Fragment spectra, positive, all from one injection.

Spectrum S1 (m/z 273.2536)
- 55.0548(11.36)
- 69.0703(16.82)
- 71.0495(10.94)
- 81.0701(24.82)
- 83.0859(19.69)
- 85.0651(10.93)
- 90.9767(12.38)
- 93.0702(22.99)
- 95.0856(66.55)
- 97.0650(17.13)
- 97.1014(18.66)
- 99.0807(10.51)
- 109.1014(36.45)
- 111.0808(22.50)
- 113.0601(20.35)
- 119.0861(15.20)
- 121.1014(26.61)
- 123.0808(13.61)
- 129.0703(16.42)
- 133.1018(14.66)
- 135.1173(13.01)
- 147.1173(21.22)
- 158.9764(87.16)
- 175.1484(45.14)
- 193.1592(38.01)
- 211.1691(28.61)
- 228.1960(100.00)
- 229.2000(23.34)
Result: Losses from the precursor: C2H7N to 228.1960. Small ions: 109.1014 C8H13+, 99.0807 C6H11O+, 97.1014 C7H13+, 95.0856 C7H11+, 85.0651 C5H9O+, 83.0859 C6H11+, 81.0701 C6H9+, 71.0495 C4H7O+, 69.0703 C5H9+, 55.0548 C4H7+. RT 4.1 min.

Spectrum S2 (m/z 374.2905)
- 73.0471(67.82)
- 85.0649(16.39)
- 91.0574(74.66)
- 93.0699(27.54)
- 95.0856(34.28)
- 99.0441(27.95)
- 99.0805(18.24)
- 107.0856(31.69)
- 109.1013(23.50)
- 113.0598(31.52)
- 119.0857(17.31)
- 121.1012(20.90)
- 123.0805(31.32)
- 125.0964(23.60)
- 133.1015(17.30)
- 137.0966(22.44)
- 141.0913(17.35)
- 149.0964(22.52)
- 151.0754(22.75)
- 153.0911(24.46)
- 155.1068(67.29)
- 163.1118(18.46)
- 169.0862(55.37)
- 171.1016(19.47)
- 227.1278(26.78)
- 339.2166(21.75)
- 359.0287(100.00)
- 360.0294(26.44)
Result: Tentative composition C20H40NO5+. This scan alone may not settle the call. Confidence 0.80. RT 4.1 min.
Peaks: 171.1016 C9H15O3+; 169.0862 C9H13O3+; 163.1118 C11H15O+; 155.1068 C9H15O2+; 153.0911 C9H13O2+; 151.0754 C9H11O2+; 149.0964 C10H13O+; 141.0913 C8H13O2+; 137.0966 C9H13O+; 133.1015 C10H13+; 125.0964 C8H13O+; 123.0805 C8H11O+; 121.1012 C9H13+; 119.0857 C9H11+; 113.0598 C6H9O2+; 109.1013 C8H13+; 107.0856 C8H11+; 99.0805 C6H11O+; 99.0441 C5H7O2+; 95.0856 C7H11+; 93.0699 C7H9+; 85.0649 C5H9O+

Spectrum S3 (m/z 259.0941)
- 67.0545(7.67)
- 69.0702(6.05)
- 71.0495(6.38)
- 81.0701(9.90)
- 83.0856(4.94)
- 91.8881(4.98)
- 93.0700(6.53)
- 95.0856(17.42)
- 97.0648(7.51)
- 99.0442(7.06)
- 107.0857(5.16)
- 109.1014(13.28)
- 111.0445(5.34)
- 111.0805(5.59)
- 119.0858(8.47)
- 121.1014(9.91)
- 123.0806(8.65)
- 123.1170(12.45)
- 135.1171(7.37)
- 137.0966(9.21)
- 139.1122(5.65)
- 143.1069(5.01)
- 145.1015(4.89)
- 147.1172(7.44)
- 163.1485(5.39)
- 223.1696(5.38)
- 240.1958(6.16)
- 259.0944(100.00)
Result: Likely formula C13H16O4 ([M+Na]+, ion C13H16NaO4+). Class: Benzene and substituted derivatives. Another ion of the same compound would help confirm this. Confidence 0.88. RT 4.1 min.
Peaks: 259.0944 C13H16NaO4+ (precursor); 147.1172 C11H15+; 145.1015 C11H13+; 139.1122 C9H15O+; 137.0966 C9H13O+; 135.1171 C10H15+; 123.1170 C9H15+; 123.0806 C8H11O+; 121.1014 C9H13+; 119.0858 C9H11+; 111.0805 C7H11O+; 111.0445 C6H7O2+; 109.1014 C8H13+; 107.0857 C8H11+; 99.0442 C5H7O2+; 97.0648 C6H9O+; 95.0856 C7H11+; 93.0700 C7H9+; 83.0856 C6H11+; 81.0701 C6H9+; 71.0495 C4H7O+; 69.0702 C5H9+; 67.0545 C5H7+
